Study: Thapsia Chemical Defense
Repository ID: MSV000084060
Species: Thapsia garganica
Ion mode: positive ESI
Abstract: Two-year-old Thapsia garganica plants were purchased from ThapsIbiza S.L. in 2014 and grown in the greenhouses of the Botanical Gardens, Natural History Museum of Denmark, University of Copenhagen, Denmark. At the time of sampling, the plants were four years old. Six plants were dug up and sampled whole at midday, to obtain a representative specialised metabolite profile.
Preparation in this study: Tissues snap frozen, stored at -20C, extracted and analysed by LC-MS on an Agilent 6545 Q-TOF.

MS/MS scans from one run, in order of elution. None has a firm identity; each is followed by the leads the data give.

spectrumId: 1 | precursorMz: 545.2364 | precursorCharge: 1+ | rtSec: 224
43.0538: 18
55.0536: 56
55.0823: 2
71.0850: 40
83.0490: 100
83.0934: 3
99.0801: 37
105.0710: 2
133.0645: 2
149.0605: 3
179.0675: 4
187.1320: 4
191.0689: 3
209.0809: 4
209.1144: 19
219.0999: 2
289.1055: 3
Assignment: [M+Na]+ of C27H38O10; best candidate, uncertain: Neohelmanthicin C, CC=C(C)C(=O)OC(c1cc(OC)c2c(c1)OCO2)C(C)OC(=O)C(C)(O)C(C)OC(=O)CCCCC.
Peak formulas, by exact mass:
  43.0538 C3H7+
  55.0536 C4H7+
  71.0850 C5H11+
  83.0490 C5H7O+
  99.0801 C6H11O+
  209.0809 C11H13O4+
  209.1144 C10H18NaO3+
Chance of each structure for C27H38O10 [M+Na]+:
  0.58 Neohelmanthicin C, CC=C(C)C(=O)OC(c1cc(OC)c2c(c1)OCO2)C(C)OC(=O)C(C)(O)C(C)OC(=O)CCCCC
  0.42 none of these

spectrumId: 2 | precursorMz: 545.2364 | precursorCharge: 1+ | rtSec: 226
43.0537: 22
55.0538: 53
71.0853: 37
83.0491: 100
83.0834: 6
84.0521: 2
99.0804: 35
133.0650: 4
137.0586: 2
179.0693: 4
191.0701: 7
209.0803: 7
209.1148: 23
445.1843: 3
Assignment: [M+Na]+ of C27H38O10; best candidate, uncertain: Neohelmanthicin C, CC=C(C)C(=O)OC(c1cc(OC)c2c(c1)OCO2)C(C)OC(=O)C(C)(O)C(C)OC(=O)CCCCC.
Peak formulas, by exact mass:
  43.0537 C3H7+
  55.0538 C4H7+
  71.0853 C5H11+
  83.0491 C5H7O+
  99.0804 C6H11O+
  191.0701 C11H11O3+
  209.0803 C11H13O4+
  209.1148 C10H18NaO3+
Chance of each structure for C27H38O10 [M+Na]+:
  0.58 Neohelmanthicin C, CC=C(C)C(=O)OC(c1cc(OC)c2c(c1)OCO2)C(C)OC(=O)C(C)(O)C(C)OC(=O)CCCCC
  0.42 none of these

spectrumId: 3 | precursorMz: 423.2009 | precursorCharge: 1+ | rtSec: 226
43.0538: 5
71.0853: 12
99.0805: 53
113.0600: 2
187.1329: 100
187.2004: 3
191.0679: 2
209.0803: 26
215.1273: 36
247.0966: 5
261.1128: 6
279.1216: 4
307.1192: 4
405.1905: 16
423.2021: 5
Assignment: Best ion formula, uncertain: C22H31O8+. A better scan would help confirm this.
Peak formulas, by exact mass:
  43.0538 C3H7+
  71.0853 C5H11+
  99.0805 C6H11O+
  187.1329 C10H19O3+
  209.0803 C11H13O4+
  215.1273 C11H19O4+
  247.0966 C14H15O4+
  261.1128 C15H17O4+
  405.1905 C22H29O7+
  423.2021 C22H31O8+ (precursor)

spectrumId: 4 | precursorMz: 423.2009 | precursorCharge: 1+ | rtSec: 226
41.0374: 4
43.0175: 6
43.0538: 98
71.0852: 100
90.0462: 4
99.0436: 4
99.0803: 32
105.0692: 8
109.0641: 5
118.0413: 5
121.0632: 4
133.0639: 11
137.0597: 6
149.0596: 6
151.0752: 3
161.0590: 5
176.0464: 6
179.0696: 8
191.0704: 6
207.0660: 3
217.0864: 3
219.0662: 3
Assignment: Best ion formula, uncertain: C22H31O8+. A better scan would help confirm this.
Peak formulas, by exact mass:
  43.0175 C2H3O+
  43.0538 C3H7+
  71.0852 C5H11+
  99.0436 C5H7O2+
  99.0803 C6H11O+
  105.0692 C8H9+
  109.0641 C7H9O+
  133.0639 C9H9O+
  137.0597 C8H9O2+
  149.0596 C9H9O2+
  161.0590 C10H9O2+
  179.0696 C10H11O3+
  191.0704 C11H11O3+

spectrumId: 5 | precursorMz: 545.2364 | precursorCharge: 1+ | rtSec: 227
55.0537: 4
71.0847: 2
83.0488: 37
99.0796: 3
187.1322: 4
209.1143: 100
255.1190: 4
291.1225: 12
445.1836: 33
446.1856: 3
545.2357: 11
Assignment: Likely Neohelmanthicin C, CC=C(C)C(=O)OC(c1cc(OC)c2c(c1)OCO2)C(C)OC(=O)C(C)(O)C(C)OC(=O)CCCCC (C27H38O10, [M+Na]+). Likely class: Benzodioxoles.
Peak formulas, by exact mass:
  83.0488 C5H7O+ from *C(=O)C(C)=CC
  187.1322 C10H19O3+ from *C(C)(O)C(C)OC(=O)CCCCC
  209.1143 C10H18NaO3+
  291.1225 C16H19O5+ from *C(C)C(OC(=O)C(C)=CC)c1cc(OC)c2c(c1)OCO2
  545.2357 C27H38NaO10+ (precursor)
Chance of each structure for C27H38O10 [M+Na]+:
  0.73 Neohelmanthicin C, CC=C(C)C(=O)OC(c1cc(OC)c2c(c1)OCO2)C(C)OC(=O)C(C)(O)C(C)OC(=O)CCCCC
  0.27 none of these

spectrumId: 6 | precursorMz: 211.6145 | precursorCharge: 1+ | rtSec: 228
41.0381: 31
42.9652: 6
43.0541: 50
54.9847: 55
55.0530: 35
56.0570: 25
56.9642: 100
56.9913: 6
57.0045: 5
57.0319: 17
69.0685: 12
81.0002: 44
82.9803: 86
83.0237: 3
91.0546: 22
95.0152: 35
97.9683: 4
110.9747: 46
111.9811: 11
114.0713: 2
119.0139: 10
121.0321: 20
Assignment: No formula scored well. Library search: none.

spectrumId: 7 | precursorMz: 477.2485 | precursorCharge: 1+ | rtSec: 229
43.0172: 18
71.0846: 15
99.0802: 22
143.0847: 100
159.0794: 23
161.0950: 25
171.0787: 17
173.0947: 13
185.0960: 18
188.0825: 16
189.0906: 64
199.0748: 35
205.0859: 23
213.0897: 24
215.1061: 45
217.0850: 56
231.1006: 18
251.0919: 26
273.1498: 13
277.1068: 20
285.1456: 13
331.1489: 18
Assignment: Best ion formula, uncertain: C26H37O8+.
Peak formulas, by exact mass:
  43.0172 C2H3O+
  71.0846 C5H11+
  99.0802 C6H11O+
  143.0847 C11H11+
  159.0794 C11H11O+
  161.0950 C11H13O+
  171.0787 C12H11O+
  173.0947 C12H13O+
  185.0960 C13H13O+
  188.0825 C12H12O2+•
  189.0906 C12H13O2+
  199.0748 C13H11O2+
  205.0859 C12H13O3+
  213.0897 C14H13O2+
  215.1061 C14H15O2+
  217.0850 C13H13O3+
  231.1006 C14H15O3+
  251.0919 C13H15O5+
  277.1068 C15H17O5+
  285.1456 C18H21O3+

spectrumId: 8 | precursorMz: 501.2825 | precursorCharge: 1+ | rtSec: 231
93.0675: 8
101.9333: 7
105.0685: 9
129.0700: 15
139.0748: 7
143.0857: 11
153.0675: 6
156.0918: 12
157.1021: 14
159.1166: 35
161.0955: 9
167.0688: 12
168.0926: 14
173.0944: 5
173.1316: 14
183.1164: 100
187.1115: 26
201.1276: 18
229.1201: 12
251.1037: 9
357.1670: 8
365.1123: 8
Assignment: Best ion formula, uncertain: C29H41O7+.
Peak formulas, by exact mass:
  105.0685 C8H9+
  129.0700 C10H9+
  139.0748 C8H11O2+
  143.0857 C11H11+
  156.0918 C12H12+•
  159.1166 C12H15+
  161.0955 C11H13O+
  167.0688 C9H11O3+
  168.0926 C13H12+•
  173.0944 C12H13O+
  173.1316 C13H17+
  183.1164 C14H15+
  187.1115 C13H15O+
  201.1276 C14H17O+
  229.1201 C15H17O2+
  357.1670 C21H25O5+
